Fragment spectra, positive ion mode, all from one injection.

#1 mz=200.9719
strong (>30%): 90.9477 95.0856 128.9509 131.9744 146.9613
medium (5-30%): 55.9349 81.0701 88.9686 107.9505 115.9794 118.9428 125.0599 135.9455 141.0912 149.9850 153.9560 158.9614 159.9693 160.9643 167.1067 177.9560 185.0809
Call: Likely inorganic or metal-containing ion. Retention 9.4 min.

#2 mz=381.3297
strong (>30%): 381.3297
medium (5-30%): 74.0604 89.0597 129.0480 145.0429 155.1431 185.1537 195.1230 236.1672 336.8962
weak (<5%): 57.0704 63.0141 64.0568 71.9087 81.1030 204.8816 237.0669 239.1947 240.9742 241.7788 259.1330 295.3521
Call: Low-mass fragments fit 155.1431 C10H19O+, 89.0597 C4H9O2+, 74.0604 C3H8NO+, 57.0704 C4H9+. Often a marker: 89.0597 (polyethylene glycol unit); isomers are possible. Retention 8.2 min.

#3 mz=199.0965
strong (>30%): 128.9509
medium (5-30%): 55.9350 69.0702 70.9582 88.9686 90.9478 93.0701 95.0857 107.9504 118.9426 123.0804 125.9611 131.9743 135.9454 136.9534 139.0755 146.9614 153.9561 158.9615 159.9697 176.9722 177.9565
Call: Tentative composition C10H15O4+. This ion alone may not settle the call. Some main peaks are unassigned, so the spectrum may be mixed. Retention 9.1 min.

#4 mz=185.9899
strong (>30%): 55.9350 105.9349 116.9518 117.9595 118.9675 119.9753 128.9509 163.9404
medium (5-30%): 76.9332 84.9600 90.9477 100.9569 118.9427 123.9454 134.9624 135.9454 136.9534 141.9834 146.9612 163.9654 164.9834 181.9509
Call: Likely inorganic or metal-containing ion. Retention 8.4 min.

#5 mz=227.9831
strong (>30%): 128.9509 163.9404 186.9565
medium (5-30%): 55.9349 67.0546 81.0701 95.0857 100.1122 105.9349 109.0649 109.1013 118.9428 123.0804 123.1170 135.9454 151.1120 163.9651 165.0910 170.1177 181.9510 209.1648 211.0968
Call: Likely inorganic or metal-containing ion. Retention 8.6 min.

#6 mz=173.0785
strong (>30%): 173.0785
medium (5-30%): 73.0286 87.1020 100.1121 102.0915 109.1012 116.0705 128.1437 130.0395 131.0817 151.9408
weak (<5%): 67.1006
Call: Low-mass fragments fit 131.0817 C5H11N2O2+, 116.0705 C5H10NO2+. Retention 8.2 min.

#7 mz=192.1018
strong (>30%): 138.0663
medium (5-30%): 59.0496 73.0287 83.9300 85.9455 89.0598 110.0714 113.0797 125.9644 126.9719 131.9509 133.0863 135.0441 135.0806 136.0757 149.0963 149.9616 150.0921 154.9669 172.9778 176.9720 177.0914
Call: Tentative composition C11H14NO2+. This spectrum alone may not be enough to confirm it. Retention 8.7 min.

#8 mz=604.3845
strong (>30%): 87.0442 [C4H7O2+] 177.1275 [C12H17O+ from *Cc1cc(C)c(O)c(C(C)(C)C)c1] 207.1017 [C12H15O3+] 263.1644 [C16H23O3+ from *CCOC(=O)CCc1cc(C)c(O)c(C(C)(C)C)c1]
medium (5-30%): 121.0649 [C8H9O+] 163.0755 [C10H11O2+] 178.1309 208.1051 219.1382 [C14H19O2+ from *C(=O)CCc1cc(C)c(O)c(C(C)(C)C)c1] 264.1677
weak (<5%): 73.0288 88.0476 89.0598 122.0684 133.0859 164.0789
Call: Likely Cc1cc(CCC(=O)OCCOCCOCCOC(=O)CCc2cc(C)c(O)c(C(C)(C)C)c2)cc(C(C)(C)C)c1O (C34H50O8, [M+NH4]+). Retention 8.3 min.
Chance of each structure for C34H50O8 [M+NH4]+: Cc1cc(CCC(=O)OCCOCCOCCOC(=O)CCc2cc(C)c(O)c(C(C)(C)C)c2)cc(C(C)(C)C)c1O: 85% | not listed: 15%

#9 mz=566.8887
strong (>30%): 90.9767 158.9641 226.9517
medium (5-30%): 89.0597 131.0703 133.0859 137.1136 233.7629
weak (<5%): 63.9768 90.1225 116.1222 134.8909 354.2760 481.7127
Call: Likely inorganic or metal-containing ion. Retention 8.2 min.

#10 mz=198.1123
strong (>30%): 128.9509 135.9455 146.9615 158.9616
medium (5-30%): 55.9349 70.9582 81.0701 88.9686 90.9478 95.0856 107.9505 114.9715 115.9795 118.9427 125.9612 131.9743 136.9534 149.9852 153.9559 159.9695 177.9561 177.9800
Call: Low-mass fragments fit 95.0856 C7H11+, 81.0701 C6H9+. Retention 8.8 min.

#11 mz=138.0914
strong (>30%): 111.9685 138.0915 [precursor]
medium (5-30%): 67.0545 [C5H7+ loss of C3H5NO] 70.9422 79.0214 79.0545 [C6H7+ loss of C2H5NO] 81.0701 [C6H9+ loss of C2H3NO] 82.0653 [C5H8N+ loss of C3H4O] 93.0700 [C7H9+ loss of CH3NO] 95.0492 [C6H7O+ loss of C2H5N] 95.0603 95.0856 [C7H11+ loss of HNCO] 96.0443 [C5H6NO+ loss of C3H6] 96.0807 [C6H10N+ loss of C2H2O] 97.0648 [C6H9O+ loss of C2H3N] 98.0601 [C5H8NO+ loss of C3H4] 110.0602 [C6H8NO+ loss of C2H4] 111.0555 111.0805 [C7H11O+ loss of HCN] 120.0445 121.0649 [C8H9O+ loss of NH3] 122.0600 [C7H8NO+ loss of CH4]
Call: Ion formula C8H12NO+; adduct and structure open. Retention 9.0 min.

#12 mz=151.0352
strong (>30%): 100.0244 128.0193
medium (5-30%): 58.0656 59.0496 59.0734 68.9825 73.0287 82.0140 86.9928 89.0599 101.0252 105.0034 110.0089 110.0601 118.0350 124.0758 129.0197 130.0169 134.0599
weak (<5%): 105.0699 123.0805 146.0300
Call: Low-mass fragments fit 73.0287 C3H5O2+, 59.0496 C3H7O+. Retention 9.1 min.

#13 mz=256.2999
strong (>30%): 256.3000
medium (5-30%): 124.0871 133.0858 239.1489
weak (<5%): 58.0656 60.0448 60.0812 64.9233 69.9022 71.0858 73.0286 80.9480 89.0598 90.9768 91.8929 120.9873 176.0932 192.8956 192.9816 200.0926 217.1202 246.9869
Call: Low-mass fragments fit 71.0858 C5H11+, 60.0812 C3H10N+, 58.0656 C3H8N+. Retention 8.2 min.

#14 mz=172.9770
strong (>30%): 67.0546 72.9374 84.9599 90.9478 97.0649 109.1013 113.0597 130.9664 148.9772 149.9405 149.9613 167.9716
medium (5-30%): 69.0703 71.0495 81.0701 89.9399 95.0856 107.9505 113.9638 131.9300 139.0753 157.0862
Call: Likely inorganic or metal-containing ion. Retention 9.0 min.

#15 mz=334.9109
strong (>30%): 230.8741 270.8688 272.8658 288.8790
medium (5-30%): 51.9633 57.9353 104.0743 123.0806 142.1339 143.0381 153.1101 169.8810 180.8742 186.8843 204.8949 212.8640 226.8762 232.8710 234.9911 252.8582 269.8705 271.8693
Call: Likely inorganic or metal-containing ion. Retention 8.3 min.

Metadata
MS platform: Q Exactive
Study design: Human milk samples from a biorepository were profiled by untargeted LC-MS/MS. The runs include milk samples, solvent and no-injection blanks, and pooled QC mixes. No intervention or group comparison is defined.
Run type: blank
Method: no injection blank
Accession: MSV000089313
